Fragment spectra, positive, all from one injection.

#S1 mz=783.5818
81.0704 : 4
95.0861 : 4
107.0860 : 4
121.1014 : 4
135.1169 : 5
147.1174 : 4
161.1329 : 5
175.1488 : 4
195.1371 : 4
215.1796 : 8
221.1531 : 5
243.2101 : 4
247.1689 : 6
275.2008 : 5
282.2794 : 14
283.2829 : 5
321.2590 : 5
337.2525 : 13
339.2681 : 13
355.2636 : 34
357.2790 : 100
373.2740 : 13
Tentative composition C48H79O8+. Estimated probability 0.58. Observed at 525 s.
Possible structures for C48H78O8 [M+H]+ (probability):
CC(CCC(=O)O)C1CCC2C3C(O)CC4CC(OC(=O)CCC(C)C5CCC6C7C(O)CC8CC(O)CCC8(C)C7CC(O)C56C)CCC4(C)C3CCC12C 0.08
CC(CCC(=O)OC1CCC2(C)C(C1)CC(O)C1C2CC(O)C2(C)C(C(C)CCC(=O)O)CCC12)C1CCC2C3CCC4CC(O)CCC4(C)C3CC(O)C12C 0.03
not listed 0.89
Fragment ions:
81.0704: C6H9+
107.0860: C8H11+
135.1169: C10H15+
147.1174: C11H15+
161.1329: C12H17+
175.1488: C13H19+
215.1796: C16H23+
221.1531: C14H21O2+
243.2101: C18H27+
247.1689: C16H23O2+
275.2008: C18H27O2+
321.2590: C24H33+
337.2525: C24H33O+
339.2681: C24H35O+
355.2636: C24H35O2+
357.2790: C24H37O2+
373.2740: C24H37O3+

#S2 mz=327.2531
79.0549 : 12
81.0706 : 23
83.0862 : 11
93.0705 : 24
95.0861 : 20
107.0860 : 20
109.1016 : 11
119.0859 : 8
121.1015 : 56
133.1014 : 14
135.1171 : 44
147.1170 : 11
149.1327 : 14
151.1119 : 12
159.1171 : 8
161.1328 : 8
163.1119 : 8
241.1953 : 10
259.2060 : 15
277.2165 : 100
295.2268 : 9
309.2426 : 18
Likely formula C19H34O4 ([M+H]+, ion C19H35O4+). Class: Fatty Acyls. Estimated probability 0.75. Observed at 527 s.
Fragment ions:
79.0549: C6H7+
81.0706: C6H9+
83.0862: C6H11+
93.0705: C7H9+
95.0861: C7H11+
107.0860: C8H11+
109.1016: C8H13+
119.0859: C9H11+
121.1015: C9H13+
133.1014: C10H13+
135.1171: C10H15+
147.1170: C11H15+
149.1327: C11H17+
151.1119: C10H15O+
159.1171: C12H15+
161.1328: C12H17+
163.1119: C11H15O+
241.1953: C18H25+ (loss of CH10O4)
259.2060: C18H27O+ (loss of CH8O3)
277.2165: C18H29O2+ (loss of CH6O2)
295.2268: C18H31O3+ (loss of CH4O)
309.2426: C19H33O3+ (loss of H2O)

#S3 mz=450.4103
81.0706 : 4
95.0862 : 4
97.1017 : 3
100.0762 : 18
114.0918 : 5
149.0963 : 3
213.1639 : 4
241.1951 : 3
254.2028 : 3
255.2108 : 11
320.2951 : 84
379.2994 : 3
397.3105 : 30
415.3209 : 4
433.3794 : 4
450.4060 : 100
Low-mass fragments fit 114.0918 C6H12NO+, 100.0762 C5H10NO+. Observed at 529 s.

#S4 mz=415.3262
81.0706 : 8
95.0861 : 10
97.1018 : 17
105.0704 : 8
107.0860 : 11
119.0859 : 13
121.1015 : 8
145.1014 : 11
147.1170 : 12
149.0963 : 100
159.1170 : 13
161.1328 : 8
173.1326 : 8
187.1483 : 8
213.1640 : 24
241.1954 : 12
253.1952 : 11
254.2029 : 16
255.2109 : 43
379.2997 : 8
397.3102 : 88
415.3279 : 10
Low-mass fragments fit 173.1326 C13H17+, 161.1328 C12H17+, 159.1170 C12H15+, 149.0963 C10H13O+, 147.1170 C11H15+, 145.1014 C11H13+, 121.1015 C9H13+, 119.0859 C9H11+, 107.0860 C8H11+, 105.0704 C8H9+, 97.1018 C7H13+, 95.0861 C7H11+, 81.0706 C6H9+. Observed at 529 s.

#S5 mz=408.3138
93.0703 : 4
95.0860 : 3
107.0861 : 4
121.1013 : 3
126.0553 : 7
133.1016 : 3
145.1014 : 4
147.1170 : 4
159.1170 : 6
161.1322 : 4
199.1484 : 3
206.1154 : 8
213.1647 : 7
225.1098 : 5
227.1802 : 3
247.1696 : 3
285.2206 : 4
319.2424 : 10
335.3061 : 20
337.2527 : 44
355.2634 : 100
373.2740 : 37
[M+NH4]+ of C24H38O4; a weak lead is 7alpha-hydroxy-3-oxo-5beta-cholan-24-oate, CC(CCC(=O)O)C1CCC2C3C(O)CC4CC(=O)CCC4(C)C3CCC12C or something close to it. Class: Steroids and steroid derivatives. Estimated probability 0.66. Observed at 530 s.
Possible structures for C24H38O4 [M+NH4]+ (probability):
Apocholic acid, CC(CCC(=O)O)C1CCC2=C3CCC4CC(O)CCC4(C)C3CC(O)C21C 0.30
7alpha-hydroxy-3-oxo-5beta-cholan-24-oate, CC(CCC(=O)O)C1CCC2C3C(O)CC4CC(=O)CCC4(C)C3CCC12C 0.12
not listed 0.58
Fragment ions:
147.1170: C11H15+
159.1170: C12H15+
213.1647: C16H21+
319.2424: C24H31+ (loss of H11NO4)
337.2527: C24H33O+ (loss of H9NO3)
355.2634: C24H35O2+ (loss of 2 H2O + NH3)
373.2740: C24H37O3+ (loss of H2O + NH3)

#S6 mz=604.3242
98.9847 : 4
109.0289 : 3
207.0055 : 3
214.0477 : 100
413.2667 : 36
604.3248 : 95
Likely formula C34H47NO7 ([M+Na]+, ion C34H47NNaO7+). This scan alone may not settle the call. Estimated probability 0.78. Observed at 534 s.
Possible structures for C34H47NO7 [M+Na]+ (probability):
CC(CCC(=O)O)C1CCC2C3C(O)CC4CC(OC(=O)CC5C(=O)Nc6ccccc65)CCC4(C)C3CC(O)C12C (in silico) 0.14
not listed 0.86
Fragment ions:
214.0477: C10H9NNaO3+
413.2667: C24H38NaO4+
604.3248: C34H47NNaO7+ precursor

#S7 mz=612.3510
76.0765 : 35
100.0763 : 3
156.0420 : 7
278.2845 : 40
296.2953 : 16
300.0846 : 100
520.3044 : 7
Ranked ion formulas (unconfirmed): C28H55NO11P+ (89% of fragment height); C33H51NNaO8+ (89% of fragment height). The first would be C28H54NO11P as [M+H]+. If C28H55NO11P+: peaks explained: 520.3044 C25H47NO8P+, 300.0846 C9H19NO8P+, 296.2953 C19H38NO+, 278.2845 C19H36N+, 156.0420 C3H11NO4P+, 76.0765 C3H10NO+. Observed at 534 s.

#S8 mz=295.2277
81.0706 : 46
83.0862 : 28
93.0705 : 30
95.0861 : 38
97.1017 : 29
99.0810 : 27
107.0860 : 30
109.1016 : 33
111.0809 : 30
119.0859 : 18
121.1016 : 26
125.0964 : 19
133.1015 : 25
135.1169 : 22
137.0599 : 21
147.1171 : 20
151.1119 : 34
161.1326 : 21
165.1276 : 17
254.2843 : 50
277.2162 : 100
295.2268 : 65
Low-mass fragments fit 161.1326 C12H17+, 147.1171 C11H15+, 135.1169 C10H15+, 133.1015 C10H13+, 125.0964 C8H13O+, 121.1016 C9H13+, 119.0859 C9H11+, 111.0809 C7H11O+, 109.1016 C8H13+, 107.0860 C8H11+, 99.0810 C6H11O+, 97.1017 C7H13+, 95.0861 C7H11+, 93.0705 C7H9+, 83.0862 C6H11+, 81.0706 C6H9+. Observed at 536 s.

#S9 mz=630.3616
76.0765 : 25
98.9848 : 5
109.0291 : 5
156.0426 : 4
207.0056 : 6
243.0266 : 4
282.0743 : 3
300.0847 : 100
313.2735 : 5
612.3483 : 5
Ranked ion formulas (unconfirmed): C33H53NNaO9+ (93% of fragment height). The first would be C33H53NO9 as [M+Na]+. If C33H53NNaO9+: assigned ions: 313.2735 C19H37O3+, 300.0847 C14H15NNaO5+, 243.0266 C11H8NaO5+, 156.0426 C8H7NNaO+, 109.0291 C6H5O2+, 76.0765 C3H10NO+. Observed at 542 s.

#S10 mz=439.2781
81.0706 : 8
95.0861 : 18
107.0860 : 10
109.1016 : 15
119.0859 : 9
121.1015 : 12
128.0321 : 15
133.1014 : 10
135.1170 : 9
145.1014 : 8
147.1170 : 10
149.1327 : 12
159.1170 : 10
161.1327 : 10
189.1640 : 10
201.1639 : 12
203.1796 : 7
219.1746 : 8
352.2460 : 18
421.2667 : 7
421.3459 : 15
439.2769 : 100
Tentative composition C21H40N2NaO6+. Estimated probability 0.66. Observed at 545 s.
Fragment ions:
81.0706: C6H9+
95.0861: C7H11+
107.0860: C8H11+
109.1016: C8H13+
119.0859: C9H11+
121.1015: C9H13+
128.0321: C3H7NNaO3+
133.1014: C10H13+
135.1170: C10H15+
145.1014: C11H13+
147.1170: C11H15+
149.1327: C11H17+
159.1170: C12H15+
161.1327: C12H17+
189.1640: C14H21+
201.1639: C15H21+
203.1796: C15H23+
219.1746: C15H23O+
352.2460: C18H35NNaO4+ (loss of C3H5NO2)
421.2667: C21H38N2NaO5+ (loss of H2O)
439.2769: C21H40N2NaO6+ precursor

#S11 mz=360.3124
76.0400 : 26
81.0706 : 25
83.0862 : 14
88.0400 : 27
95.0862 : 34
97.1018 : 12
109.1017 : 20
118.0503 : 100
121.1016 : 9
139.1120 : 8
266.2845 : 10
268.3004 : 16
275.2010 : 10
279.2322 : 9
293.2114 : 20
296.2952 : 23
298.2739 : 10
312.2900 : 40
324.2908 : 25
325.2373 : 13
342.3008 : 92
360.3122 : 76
Likely formula C20H41NO4 ([M+H]+, ion C20H42NO4+). Estimated probability 0.71. Observed at 548 s.
Fragment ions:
76.0400: C2H6NO2+
81.0706: C6H9+
83.0862: C6H11+
88.0400: C3H6NO2+
95.0862: C7H11+
97.1018: C7H13+
109.1017: C8H13+
118.0503: C4H8NO3+
121.1016: C9H13+
139.1120: C9H15O+
266.2845: C18H36N+ (loss of C2H6O4)
268.3004: C18H38N+ (loss of C2H4O4)
279.2322: C18H31O2+ (loss of C2H11NO2)
296.2952: C19H38NO+ (loss of CH2O2 + H2O)
298.2739: C18H36NO2+ (loss of C2H6O2)
312.2900: C19H38NO2+ (loss of CH4O2)
324.2908: C20H38NO2+ (loss of 2 H2O)
342.3008: C20H40NO3+ (loss of H2O)
360.3122: C20H42NO4+ precursor

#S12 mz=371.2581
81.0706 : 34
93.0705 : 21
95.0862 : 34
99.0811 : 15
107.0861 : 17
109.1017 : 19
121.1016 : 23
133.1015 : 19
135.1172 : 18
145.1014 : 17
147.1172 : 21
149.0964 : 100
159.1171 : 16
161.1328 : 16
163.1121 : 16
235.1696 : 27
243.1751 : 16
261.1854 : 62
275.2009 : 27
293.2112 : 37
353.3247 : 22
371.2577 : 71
Likely 3-oxochola-4,6-dien-24-oate, CC(CCC(=O)O)C1CCC2C3C=CC4=CC(=O)CCC4(C)C3CCC12C (C24H34O3, [M+H]+). Class: Steroids and steroid derivatives. Estimated probability 0.79. Observed at 555 s.
Possible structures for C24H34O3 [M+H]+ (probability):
3-oxochola-4,6-dien-24-oate, CC(CCC(=O)O)C1CCC2C3C=CC4=CC(=O)CCC4(C)C3CCC12C 0.79
not listed 0.21
Fragment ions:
81.0706: C6H9+
93.0705: C7H9+
95.0862: C7H11+
99.0811: C6H11O+
107.0861: C8H11+
109.1017: C8H13+
121.1016: C9H13+
133.1015: C10H13+
135.1172: C10H15+
145.1014: C11H13+
147.1172: C11H15+
149.0964: C10H13O+
159.1171: C12H15+
161.1328: C12H17+
163.1121: C11H15O+
235.1696: C15H23O2+
243.1751: C17H23O+
261.1854: C17H25O2+
275.2009: C18H27O2+ (loss of C6H8O)
293.2112: C18H29O3+ (loss of C6H6)
371.2577: C24H35O3+ precursor

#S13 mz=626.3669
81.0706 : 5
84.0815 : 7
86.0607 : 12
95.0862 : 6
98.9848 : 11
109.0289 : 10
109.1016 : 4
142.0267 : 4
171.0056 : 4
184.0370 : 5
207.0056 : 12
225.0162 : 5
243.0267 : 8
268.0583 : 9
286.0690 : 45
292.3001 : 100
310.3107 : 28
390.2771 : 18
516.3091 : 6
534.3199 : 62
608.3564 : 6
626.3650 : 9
Tentative composition C29H57NO11P+. Estimated probability 0.57. Observed at 560 s.
Fragment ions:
81.0706: C6H9+
84.0815: C5H10N+
86.0607: C4H8NO+
95.0862: C7H11+
98.9848: H4O4P+
109.0289: C6H5O2+
171.0056: C3H8O6P+
184.0370: C4H11NO5P+
207.0056: C6H8O6P+
225.0162: C6H10O7P+
243.0267: C6H12O8P+
268.0583: C8H15NO7P+
286.0690: C8H17NO8P+
292.3001: C20H38N+
310.3107: C20H40NO+
390.2771: C20H41NO4P+
516.3091: C26H47NO7P+
534.3199: C26H49NO8P+ (loss of C3H8O3)
608.3564: C29H55NO10P+ (loss of H2O)
626.3650: C29H57NO11P+ precursor

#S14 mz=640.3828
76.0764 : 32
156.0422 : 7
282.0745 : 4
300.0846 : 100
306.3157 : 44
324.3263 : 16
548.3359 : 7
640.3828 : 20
Ranked ion formulas (unconfirmed): C30H59NO11P+ (100% of fragment height); C35H55NNaO8+ (100% of fragment height). The first would be C30H58NO11P as [M+H]+. If C30H59NO11P+: fragment formulas: 548.3359 C27H51NO8P+, 324.3263 C21H42NO+, 306.3157 C21H40N+, 300.0846 C9H19NO8P+, 156.0422 C3H11NO4P+, 76.0764 C3H10NO+. Observed at 562 s.

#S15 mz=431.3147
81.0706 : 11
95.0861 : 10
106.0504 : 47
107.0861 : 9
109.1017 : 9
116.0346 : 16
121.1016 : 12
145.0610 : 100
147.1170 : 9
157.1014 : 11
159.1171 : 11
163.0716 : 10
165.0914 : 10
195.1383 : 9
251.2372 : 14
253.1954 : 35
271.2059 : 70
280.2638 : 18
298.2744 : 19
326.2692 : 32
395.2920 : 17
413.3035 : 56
Tentative composition C27H43O4+. This scan alone may not settle the call. Observed at 563 s.

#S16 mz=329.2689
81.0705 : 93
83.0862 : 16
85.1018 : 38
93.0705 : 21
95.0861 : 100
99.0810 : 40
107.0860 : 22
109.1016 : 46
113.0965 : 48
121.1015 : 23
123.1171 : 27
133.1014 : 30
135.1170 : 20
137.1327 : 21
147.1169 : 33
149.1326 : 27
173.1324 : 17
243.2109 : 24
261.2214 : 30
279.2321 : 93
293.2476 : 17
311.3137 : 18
Tentatively the lipid FA 18:1;O2 methyl ester (C19H36O4, [M+H]+). Estimated probability 0.69. Observed at 565 s.
Fragment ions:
81.0705: C6H9+
83.0862: C6H11+
85.1018: C6H13+
93.0705: C7H9+
95.0861: C7H11+
99.0810: C6H11O+
107.0860: C8H11+
109.1016: C8H13+
113.0965: C7H13O+
121.1015: C9H13+
123.1171: C9H15+
133.1014: C10H13+
135.1170: C10H15+
137.1327: C10H17+
147.1169: C11H15+
149.1326: C11H17+
173.1324: C13H17+
243.2109: C18H27+ (loss of CH10O4)
261.2214: C18H29O+ (loss of CH8O3)
279.2321: C18H31O2+ (loss of CH6O2)
293.2476: C19H33O2+ (loss of 2 H2O)

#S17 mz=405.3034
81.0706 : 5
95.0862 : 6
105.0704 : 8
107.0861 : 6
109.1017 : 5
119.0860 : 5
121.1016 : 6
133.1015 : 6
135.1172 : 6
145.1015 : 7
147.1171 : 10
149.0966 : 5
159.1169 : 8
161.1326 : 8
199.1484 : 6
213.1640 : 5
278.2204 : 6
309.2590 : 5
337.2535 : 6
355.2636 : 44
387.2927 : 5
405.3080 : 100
Precursor loses H2O to 387.2927. Low-mass fragments fit 161.1326 C12H17+, 159.1169 C12H15+, 149.0966 C10H13O+, 147.1171 C11H15+, 145.1015 C11H13+, 135.1172 C10H15+, 133.1015 C10H13+, 121.1016 C9H13+, 119.0860 C9H11+, 109.1017 C8H13+, 107.0861 C8H11+, 105.0704 C8H9+, 95.0862 C7H11+, 81.0706 C6H9+. Observed at 573 s.

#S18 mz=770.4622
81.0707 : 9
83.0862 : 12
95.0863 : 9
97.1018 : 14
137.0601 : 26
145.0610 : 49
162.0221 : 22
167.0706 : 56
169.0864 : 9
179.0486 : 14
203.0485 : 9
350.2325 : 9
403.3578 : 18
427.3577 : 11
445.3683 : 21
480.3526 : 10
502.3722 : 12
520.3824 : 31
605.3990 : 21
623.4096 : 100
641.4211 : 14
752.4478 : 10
Precursor loses C5H7NO3 to 641.4211. Low-mass fragments fit 145.0610 C5H9N2O3+, 97.1018 C7H13+, 95.0863 C7H11+, 83.0862 C6H11+, 81.0707 C6H9+. Observed at 575 s.

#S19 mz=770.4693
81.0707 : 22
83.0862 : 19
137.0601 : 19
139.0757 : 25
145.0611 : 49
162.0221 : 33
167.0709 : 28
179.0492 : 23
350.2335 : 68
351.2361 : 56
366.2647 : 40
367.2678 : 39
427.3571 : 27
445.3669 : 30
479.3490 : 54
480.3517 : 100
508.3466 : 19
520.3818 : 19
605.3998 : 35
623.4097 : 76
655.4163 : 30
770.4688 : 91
Low-mass fragments fit 145.0611 C5H9N2O3+, 83.0862 C6H11+, 81.0707 C6H9+. Observed at 577 s.

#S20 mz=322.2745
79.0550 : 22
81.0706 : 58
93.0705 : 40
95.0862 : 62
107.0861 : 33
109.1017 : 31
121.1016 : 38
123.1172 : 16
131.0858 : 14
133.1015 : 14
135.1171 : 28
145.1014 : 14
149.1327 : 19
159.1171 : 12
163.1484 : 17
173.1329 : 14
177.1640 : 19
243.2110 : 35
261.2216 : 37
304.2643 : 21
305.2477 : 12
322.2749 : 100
Tentatively the lipid NAE 18:3 (C20H35NO2, [M+H]+). Estimated probability 0.58. Observed at 579 s.
Fragment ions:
79.0550: C6H7+
81.0706: C6H9+
93.0705: C7H9+
95.0862: C7H11+
107.0861: C8H11+
109.1017: C8H13+
121.1016: C9H13+
123.1172: C9H15+
131.0858: C10H11+
133.1015: C10H13+
135.1171: C10H15+
145.1014: C11H13+
149.1327: C11H17+
159.1171: C12H15+
163.1484: C12H19+
173.1329: C13H17+
177.1640: C13H21+
243.2110: C18H27+ (loss of C2H9NO2)
261.2216: C18H29O+ (loss of C2H7NO)
304.2643: C20H34NO+ (loss of H2O)
305.2477: C20H33O2+ (loss of NH3)
322.2749: C20H36NO2+ precursor

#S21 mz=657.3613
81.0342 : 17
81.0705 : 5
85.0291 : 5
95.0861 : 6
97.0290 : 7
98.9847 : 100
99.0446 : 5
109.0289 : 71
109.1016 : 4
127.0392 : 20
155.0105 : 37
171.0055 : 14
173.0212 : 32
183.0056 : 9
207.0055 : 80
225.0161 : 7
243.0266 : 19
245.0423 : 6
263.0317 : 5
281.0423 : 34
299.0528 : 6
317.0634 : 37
Low-mass fragments fit 127.0392 C6H7O3+, 109.0289 C6H5O2+, 97.0290 C5H5O2+, 95.0861 C7H11+, 85.0291 C4H5O2+, 81.0342 C5H5O+. Ranked ion formulas (unconfirmed): C30H58O13P+ (100% of fragment height); C35H54NaO10+ (100% of fragment height). Observed at 582 s.

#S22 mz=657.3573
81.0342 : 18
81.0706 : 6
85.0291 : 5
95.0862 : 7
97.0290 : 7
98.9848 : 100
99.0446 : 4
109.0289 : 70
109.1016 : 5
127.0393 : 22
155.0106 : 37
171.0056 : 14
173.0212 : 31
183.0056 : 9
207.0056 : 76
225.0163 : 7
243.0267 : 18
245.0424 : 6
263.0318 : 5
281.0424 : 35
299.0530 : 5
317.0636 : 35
Low-mass fragments fit 127.0393 C6H7O3+, 109.0289 C6H5O2+, 97.0290 C5H5O2+, 95.0862 C7H11+, 85.0291 C4H5O2+, 81.0706 C6H9+, 81.0342 C5H5O+. Observed at 588 s.

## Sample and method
Organism: Mus musculus
Mass spectrometer: Q Exactive
Preparation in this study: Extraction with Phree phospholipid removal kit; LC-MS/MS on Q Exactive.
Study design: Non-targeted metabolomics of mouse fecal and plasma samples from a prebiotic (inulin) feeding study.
Treatment: inulin prebiotic
Material: feces
Extract: Phree phospholipid removal kit
Title: Plasma and Fecal Samples
